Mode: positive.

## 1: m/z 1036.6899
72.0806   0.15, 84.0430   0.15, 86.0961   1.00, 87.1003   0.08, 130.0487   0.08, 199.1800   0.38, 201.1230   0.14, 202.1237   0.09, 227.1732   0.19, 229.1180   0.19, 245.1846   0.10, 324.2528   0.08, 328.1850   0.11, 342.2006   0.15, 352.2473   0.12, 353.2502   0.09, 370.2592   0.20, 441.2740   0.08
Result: Likely formula C53H93N7O13 ([M+H]+, ion C53H94N7O13+). Class: Peptidomimetics. Confidence 0.94. Retention time: 7.5 min.
Chance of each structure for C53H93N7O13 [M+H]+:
- Surfactin C, CC(C)CCCCCCCCCC1CC(O)=NC(CCC(=O)O)C(O)=NC(CC(C)C)C(O)=NC(CC(C)C)C(O)=NC(C(C)C)C(O)=NC(CC(=O)O)C(O)=NC(CC(C)C)C(O)=NC(CC(C)C)C(=O)O1 0.30
- CCCCCCCCCCCCC1CC(=O)NC(CCC(=O)O)C(=O)NC(CC(C)C)C(=O)NC(CC(C)C)C(=O)NC(C(C)C)C(=O)NC(CC(=O)O)C(=O)NC(CC(C)C)C(=O)NC(CC(C)C)C(=O)O1 0.15
- CC(C)CCCCCCCCCCC1OC(=O)C(CC(C)C)NC(=O)C(CC(C)C)NC(=O)C(CC(=O)O)NC(=O)C(C(C)C)NC(=O)C(CC(C)C)NC(=O)C(CC(C)C)NC(=O)C(CCC(=O)O)NC1=O 0.07
- CCC(C)CCCCCCCCC1CC(O)=NC(CCC(=O)O)C(O)=NC(CC(C)C)C(O)=NC(CC(C)C)C(O)=NC(C(C)C)C(O)=NC(CC(=O)O)C(O)=NC(CC(C)C)C(O)=NC(CC(C)C)C(=O)O1 0.06
- CCC(C)CCCCCCCCC1CC(=O)NC(CCC(=O)O)C(=O)NC(CC(C)C)C(=O)NC(CC(C)C)C(=O)NC(C(C)C)C(=O)NC(CC(=O)O)C(=O)NC(CC(C)C)C(=O)NC(C(C)CC)C(=O)O1 0.05
- other 0.37
Peak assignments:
- m/z 72.0806 C4H10N+
- m/z 86.0961 C5H12N+
- m/z 199.1800 C11H23N2O+
- m/z 201.1230 C9H17N2O3+
- m/z 229.1180 C10H17N2O4+
- m/z 324.2528 C19H34NO3+
- m/z 353.2502 C13H33N6O5+

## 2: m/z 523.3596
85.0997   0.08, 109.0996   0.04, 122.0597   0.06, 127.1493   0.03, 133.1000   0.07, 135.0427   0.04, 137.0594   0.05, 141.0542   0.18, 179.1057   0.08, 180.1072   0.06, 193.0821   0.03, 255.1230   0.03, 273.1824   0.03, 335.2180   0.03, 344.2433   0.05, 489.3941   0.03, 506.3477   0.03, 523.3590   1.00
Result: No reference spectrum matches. No confident formula. Retention time: 7.7 min.

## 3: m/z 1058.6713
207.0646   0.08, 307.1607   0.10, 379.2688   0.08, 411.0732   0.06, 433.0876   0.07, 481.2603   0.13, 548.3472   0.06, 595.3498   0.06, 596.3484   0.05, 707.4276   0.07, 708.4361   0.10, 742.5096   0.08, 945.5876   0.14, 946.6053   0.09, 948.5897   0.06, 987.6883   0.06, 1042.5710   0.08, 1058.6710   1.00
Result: [M+Na]+ of C53H93N7O13; a weak lead is CC(C)CCCCCCCCCCC1OC(=O)C(CC(C)C)NC(=O)C(CC(C)C)NC(=O)C(CC(=O)O)NC(=O)C(C(C)C)NC(=O)C(CC(C)C)NC(=O)C(CC(C)C)NC(=O)C(CCC(=O)O)NC1=O or something close to it. Class: Peptidomimetics. Confidence 0.52. Retention time: 7.5 min.
Chance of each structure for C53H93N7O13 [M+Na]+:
- Surfactin C, CC(C)CCCCCCCCCC1CC(O)=NC(CCC(=O)O)C(O)=NC(CC(C)C)C(O)=NC(CC(C)C)C(O)=NC(C(C)C)C(O)=NC(CC(=O)O)C(O)=NC(CC(C)C)C(O)=NC(CC(C)C)C(=O)O1 0.30
- CC(C)CCCCCCCCCCC1OC(=O)C(CC(C)C)NC(=O)C(CC(C)C)NC(=O)C(CC(=O)O)NC(=O)C(C(C)C)NC(=O)C(CC(C)C)NC(=O)C(CC(C)C)NC(=O)C(CCC(=O)O)NC1=O 0.14
- other 0.56
Peak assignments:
- m/z 307.1607 C11H23N4O6+
- m/z 1058.6710 precursor

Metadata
Species: Tunicata
Mass spectrometer: 6545 Q-TOF LC/MS
Preparation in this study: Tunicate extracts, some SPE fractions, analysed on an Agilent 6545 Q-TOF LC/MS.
Material: tunicate
Method: Agilent 6545 Q-TOF LC/MS
Study: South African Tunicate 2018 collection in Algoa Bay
